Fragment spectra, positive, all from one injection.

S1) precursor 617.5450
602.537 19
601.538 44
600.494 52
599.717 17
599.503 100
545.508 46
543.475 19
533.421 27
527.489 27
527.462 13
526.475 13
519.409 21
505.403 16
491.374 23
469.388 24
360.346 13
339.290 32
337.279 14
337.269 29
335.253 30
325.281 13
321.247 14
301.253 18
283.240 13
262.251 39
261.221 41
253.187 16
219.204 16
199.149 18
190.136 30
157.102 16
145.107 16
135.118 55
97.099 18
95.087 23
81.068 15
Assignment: Low-mass fragments fit 157.102 C12H13+, 135.118 C10H15+. Retention 424 s.

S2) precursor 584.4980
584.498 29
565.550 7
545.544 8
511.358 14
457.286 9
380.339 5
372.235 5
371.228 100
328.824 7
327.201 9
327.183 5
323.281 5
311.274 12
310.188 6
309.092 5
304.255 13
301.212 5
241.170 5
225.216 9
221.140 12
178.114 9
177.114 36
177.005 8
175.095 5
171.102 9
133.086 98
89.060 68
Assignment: Low-mass fragments fit 171.102 C9H15O3+, 89.060 C4H9O2+. Possible markers: 89.060 (polyethylene glycol unit). Retention 423 s.

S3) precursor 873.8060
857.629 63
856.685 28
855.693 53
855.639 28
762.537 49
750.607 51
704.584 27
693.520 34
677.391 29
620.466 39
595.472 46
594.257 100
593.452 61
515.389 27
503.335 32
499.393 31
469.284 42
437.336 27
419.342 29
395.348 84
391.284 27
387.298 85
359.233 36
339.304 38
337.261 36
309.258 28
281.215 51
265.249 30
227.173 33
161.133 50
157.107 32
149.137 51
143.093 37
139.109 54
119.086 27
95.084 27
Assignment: Low-mass fragments fit 161.133 C12H17+, 143.093 C5H11N4O+, 119.086 C9H11+. Retention 424 s.

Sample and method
Organism or sample type: Lecanicillium psalliotae
Acquired on: Xevo TQ MS
Study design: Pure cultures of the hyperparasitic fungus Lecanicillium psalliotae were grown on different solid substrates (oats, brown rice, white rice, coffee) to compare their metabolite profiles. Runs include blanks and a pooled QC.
Medium: white rice
Strain: H35
Dataset: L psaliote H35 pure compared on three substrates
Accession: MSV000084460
